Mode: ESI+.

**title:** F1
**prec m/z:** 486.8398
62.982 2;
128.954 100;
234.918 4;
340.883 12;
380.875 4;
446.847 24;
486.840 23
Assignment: Reads as inorganic or metal-containing ion. Confidence 0.80. Retention time: 16.1 min. Collision energy 40.

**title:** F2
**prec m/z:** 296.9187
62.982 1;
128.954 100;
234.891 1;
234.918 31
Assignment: Reads as inorganic or metal-containing ion. This scan alone may not settle the call. Confidence 0.78. Retention time: 16.1 min. Collision energy 40.

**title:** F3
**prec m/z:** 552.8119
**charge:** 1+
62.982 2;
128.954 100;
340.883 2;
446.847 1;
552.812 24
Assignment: Reads as inorganic or metal-containing ion. Confidence 0.80. Retention time: 16.1 min. Collision energy 40.

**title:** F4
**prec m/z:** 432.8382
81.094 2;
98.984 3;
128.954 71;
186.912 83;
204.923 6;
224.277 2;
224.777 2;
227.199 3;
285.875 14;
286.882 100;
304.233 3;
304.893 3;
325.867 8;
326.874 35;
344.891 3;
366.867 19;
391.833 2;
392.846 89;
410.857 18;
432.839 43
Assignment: Reads as inorganic or metal-containing ion. Confidence 0.80. Retention time: 16.1 min. Collision energy 40.

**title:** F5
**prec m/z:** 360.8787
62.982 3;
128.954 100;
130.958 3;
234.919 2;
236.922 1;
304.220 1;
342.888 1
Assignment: Reads as inorganic or metal-containing ion. Confidence 0.80. Retention time: 16.1 min. Collision energy 40.

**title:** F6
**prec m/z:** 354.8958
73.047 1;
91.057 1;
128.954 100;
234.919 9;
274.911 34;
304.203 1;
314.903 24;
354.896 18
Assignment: Reads as inorganic or metal-containing ion. Confidence 0.80. Retention time: 16.1 min. Collision energy 40.

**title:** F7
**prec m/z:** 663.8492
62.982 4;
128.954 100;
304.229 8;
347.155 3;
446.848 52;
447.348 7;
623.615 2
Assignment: Reads as inorganic or metal-containing ion. Confidence 0.80. Retention time: 16.1 min. Collision energy 40.

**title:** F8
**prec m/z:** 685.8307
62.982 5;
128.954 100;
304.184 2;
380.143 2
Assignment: Reads as inorganic or metal-containing ion. Confidence 0.65. Retention time: 16.1 min. Collision energy 40.

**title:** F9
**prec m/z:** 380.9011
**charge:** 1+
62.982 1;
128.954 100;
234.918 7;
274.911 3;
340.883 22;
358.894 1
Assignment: Reads as inorganic or metal-containing ion. Confidence 0.80. The spectrum may be mixed. Retention time: 16.1 min. Collision energy 40.

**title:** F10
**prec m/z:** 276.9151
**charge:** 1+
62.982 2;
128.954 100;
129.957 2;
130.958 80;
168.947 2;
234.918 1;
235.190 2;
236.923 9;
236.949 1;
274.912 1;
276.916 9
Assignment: Reads as inorganic or metal-containing ion. Confidence 0.65. Retention time: 16.1 min. Collision energy 40.

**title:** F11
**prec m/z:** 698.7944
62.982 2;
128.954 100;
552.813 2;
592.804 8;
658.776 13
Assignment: Reads as inorganic or metal-containing ion. Confidence 0.80. Retention time: 16.1 min. Collision energy 40.

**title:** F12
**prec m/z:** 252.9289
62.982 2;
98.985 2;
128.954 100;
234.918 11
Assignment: Reads as inorganic or metal-containing ion. This scan alone may not settle the call. Confidence 0.78. Retention time: 16.1 min. Collision energy 40.

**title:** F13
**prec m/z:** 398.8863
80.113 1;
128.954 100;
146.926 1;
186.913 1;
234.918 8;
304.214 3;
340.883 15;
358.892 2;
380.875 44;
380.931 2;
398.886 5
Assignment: Reads as inorganic or metal-containing ion. Confidence 0.80. Retention time: 16.1 min. Collision energy 40.

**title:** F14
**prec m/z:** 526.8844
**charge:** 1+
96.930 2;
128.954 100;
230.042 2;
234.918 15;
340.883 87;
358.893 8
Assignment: Reads as inorganic or metal-containing ion. Confidence 0.80. Retention time: 16.1 min. Collision energy 40.

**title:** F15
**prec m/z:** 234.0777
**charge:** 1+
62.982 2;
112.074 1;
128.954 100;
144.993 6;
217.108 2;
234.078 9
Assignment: Best ion formula, uncertain: C7H17NNaO4S+. Much of the strong signal is not assigned to this ion. Retention time: 16.1 min. Collision energy 40.

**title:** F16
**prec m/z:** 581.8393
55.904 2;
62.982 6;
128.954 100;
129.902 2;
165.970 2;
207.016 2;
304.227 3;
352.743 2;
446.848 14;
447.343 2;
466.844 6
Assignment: Reads as inorganic or metal-containing ion. Confidence 0.65. Retention time: 16.1 min. Collision energy 40.

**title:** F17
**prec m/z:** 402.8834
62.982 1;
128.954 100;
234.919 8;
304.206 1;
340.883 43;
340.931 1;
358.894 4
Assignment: Reads as inorganic or metal-containing ion. Confidence 0.80. Retention time: 16.1 min. Collision energy 40.

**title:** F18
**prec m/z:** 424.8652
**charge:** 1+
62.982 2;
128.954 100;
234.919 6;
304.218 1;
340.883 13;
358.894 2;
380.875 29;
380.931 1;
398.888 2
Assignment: Reads as inorganic or metal-containing ion. Confidence 0.80. Retention time: 16.1 min. Collision energy 40.

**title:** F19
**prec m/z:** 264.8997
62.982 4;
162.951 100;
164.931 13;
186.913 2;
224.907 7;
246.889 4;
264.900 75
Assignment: Reads as inorganic or metal-containing ion. Confidence 0.80. Retention time: 16.1 min. Collision energy 40.

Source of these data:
Acquired on: Thermo Q Exactive HF-X Orbitrap
Method: positive ion data-dependent MS/MS
Run type: pooled QC
Run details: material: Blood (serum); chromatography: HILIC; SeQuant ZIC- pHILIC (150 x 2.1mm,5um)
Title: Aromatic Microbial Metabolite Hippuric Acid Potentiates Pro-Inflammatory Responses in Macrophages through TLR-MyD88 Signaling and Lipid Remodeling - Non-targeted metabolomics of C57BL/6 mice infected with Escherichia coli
